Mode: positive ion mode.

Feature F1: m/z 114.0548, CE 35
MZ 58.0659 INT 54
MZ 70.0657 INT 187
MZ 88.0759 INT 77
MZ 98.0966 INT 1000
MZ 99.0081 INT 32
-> Ion formula probably C5H8NO2+. May be an in-source fragment. Much of the strong signal is not assigned to this ion. tR 5.3 min.

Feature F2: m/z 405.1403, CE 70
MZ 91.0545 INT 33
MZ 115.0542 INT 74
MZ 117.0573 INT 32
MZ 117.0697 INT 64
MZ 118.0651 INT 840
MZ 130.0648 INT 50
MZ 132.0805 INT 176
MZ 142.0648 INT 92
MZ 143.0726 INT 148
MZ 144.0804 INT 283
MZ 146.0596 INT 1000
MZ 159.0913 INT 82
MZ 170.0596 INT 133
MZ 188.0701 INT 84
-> Ranked ion formulas (unconfirmed): C21H22N2NaO5+ 0.80. If right, neutral C21H22N2O5, [M+Na]+. Small ions: 159.0913 C10H11N2+, 144.0804 C10H10N+, 142.0648 C10H8N+, 132.0805 C9H10N+, 118.0651 C8H8N+, 117.0697 C9H9+, 115.0542 C9H7+. tR 5.3 min.

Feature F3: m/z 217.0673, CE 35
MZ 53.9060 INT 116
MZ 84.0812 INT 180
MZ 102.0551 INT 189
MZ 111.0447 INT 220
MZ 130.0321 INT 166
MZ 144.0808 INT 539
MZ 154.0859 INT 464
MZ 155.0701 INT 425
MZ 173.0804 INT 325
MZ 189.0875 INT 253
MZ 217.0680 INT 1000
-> Small ions: 144.0808 C10H10N+. tR 4.8 min.

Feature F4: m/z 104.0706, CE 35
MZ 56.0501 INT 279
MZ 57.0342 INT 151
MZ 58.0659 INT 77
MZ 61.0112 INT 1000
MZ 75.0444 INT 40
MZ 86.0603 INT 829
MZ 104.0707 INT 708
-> Ion formula C4H10NO2+; adduct and structure open. tR 5.2 min.

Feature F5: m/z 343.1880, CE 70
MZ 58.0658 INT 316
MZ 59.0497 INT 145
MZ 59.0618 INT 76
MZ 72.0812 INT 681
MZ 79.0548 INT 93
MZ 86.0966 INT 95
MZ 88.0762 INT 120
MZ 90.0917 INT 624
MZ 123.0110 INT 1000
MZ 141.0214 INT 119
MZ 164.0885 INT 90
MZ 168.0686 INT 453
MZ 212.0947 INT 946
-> Ranked ion formulas (unconfirmed): C15H28N4O3P+ 0.34. Small ions: 90.0917 C4H12NO+, 88.0762 C4H10NO+, 86.0966 C5H12N+, 79.0548 C6H7+, 72.0812 C4H10N+, 59.0497 C3H7O+, 58.0658 C3H8N+. tR 4.9 min.

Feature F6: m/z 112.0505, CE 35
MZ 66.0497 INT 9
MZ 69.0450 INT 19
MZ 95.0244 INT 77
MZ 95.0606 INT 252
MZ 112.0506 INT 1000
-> Ion formula C4H6N3O+; adduct and structure open. tR 5.0 min.

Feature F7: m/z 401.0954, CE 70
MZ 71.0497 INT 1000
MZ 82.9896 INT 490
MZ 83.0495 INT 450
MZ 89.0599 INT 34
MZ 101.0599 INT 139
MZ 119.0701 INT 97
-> [2M+H]+ of C5H13O6P; best candidate, uncertain: OCC(CO)(CO)COP(O)O. Another ion of the same compound would help confirm this. tR 5.4 min.

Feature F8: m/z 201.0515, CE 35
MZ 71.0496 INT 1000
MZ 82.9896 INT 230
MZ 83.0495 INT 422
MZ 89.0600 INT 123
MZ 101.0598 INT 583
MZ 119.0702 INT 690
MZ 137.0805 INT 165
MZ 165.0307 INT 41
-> Likely OCC(CO)(CO)COP(O)O (C5H13O6P, [M+H]+). tR 5.2 min.
Candidates for C5H13O6P [M+H]+, with the chance of each: 0.72 OCC(CO)(CO)COP(O)O; 0.28 none of these

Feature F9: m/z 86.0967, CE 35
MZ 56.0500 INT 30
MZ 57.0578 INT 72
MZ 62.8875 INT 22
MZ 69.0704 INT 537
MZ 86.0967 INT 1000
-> C5H12N+; most likely C5H11N as [M+H]+. No structure assigned. tR 4.6 min.

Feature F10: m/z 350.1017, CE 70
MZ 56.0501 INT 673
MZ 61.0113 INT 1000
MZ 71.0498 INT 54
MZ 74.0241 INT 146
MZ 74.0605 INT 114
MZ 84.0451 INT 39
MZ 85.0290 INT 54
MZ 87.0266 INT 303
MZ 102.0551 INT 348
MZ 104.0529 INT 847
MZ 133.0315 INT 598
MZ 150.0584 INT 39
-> Ranked ion formulas (unconfirmed): C15H21NNaO5S+ 0.11; C10H25NO8PS+ 0.09. Small ions: 102.0551 C4H8NO2+, 85.0290 C4H5O2+, 74.0605 C3H8NO+, 74.0241 C2H4NO2+, 71.0498 C4H7O+, 56.0501 C3H6N+. tR 5.4 min.

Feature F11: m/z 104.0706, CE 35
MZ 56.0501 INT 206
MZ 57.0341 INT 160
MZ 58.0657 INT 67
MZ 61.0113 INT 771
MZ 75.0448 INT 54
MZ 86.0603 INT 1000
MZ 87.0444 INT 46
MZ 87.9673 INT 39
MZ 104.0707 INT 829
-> [M+H]+ of C4H9NO2; best candidate, uncertain: 3-aminoisobutanoic acid, CC(CN)C(=O)O. tR 4.8 min.
Candidates for C4H9NO2 [M+H]+, with the chance of each: 0.61 3-aminoisobutanoic acid, CC(CN)C(=O)O; 0.39 none of these

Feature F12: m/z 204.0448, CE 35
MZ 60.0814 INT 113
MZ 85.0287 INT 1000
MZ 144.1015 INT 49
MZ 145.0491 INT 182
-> Ranked ion formulas (unconfirmed): C11H7FNO2+ 0.12. Small ions: 85.0287 C4H5O2+. Often a marker: 85.0287 (the acylcarnitine marker); isomers are possible. The spectrum may be mixed. tR 4.7 min.

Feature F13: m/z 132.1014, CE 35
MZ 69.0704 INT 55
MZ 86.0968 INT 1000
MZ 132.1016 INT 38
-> Main product ions: 86.0968 C5H12N+, 69.0704 C5H9+. C6H14NO2+; most likely C6H13NO2 as [M+H]+. No structure assigned. tR 5.0 min.
Candidates for C6H13NO2 [M+H]+, with the chance of each: 0.32 Leucine, CC(C)CC(N)C(=O)O; 0.07 Isoleucine, CCC(C)C(N)C(=O)O; 0.03 Norleucine, CCCCC(N)C(=O)O; 0.58 none of these

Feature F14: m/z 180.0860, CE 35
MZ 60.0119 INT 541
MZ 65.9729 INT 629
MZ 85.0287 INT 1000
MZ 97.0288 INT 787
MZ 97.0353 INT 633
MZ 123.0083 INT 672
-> Assigned ions: 97.0288 C5H5O2+, 85.0287 C4H5O2+. Ion formula probably C6H14NO5+. tR 5.2 min.

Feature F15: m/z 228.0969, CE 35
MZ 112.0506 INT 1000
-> Likely Deoxycytidine, N=c1ccn(C2CC(O)C(CO)O2)c(O)n1 (C9H13N3O4, [M+H]+). tR 4.7 min.
Candidates for C9H13N3O4 [M+H]+, with the chance of each: 0.78 Deoxycytidine, N=c1ccn(C2CC(O)C(CO)O2)c(O)n1; 0.22 none of these

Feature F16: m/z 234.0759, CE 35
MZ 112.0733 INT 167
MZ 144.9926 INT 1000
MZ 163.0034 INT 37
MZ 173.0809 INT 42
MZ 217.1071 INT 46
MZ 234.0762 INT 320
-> [M+Na]+ of C7H17NO4S; best candidate, uncertain: C[N+](C)(CCO)CCCS(=O)(=O)[O-]. Class: Organic sulfonic acids and derivatives. tR 4.7 min.
Candidates for C7H17NO4S [M+Na]+, with the chance of each: 0.58 C[N+](C)(CCO)CCCS(=O)(=O)[O-]; 0.42 none of these

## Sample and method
Organism or sample type: Mus musculus
Acquired on: Thermo Q Exactive Orbitrap
Sample: genotype: wild type dam; treatment: 13C-glucose infusion of dam for 3 hours; time: embryonic day 10; material: maternal serum; health: normal pregnancy (euglycemic)
Data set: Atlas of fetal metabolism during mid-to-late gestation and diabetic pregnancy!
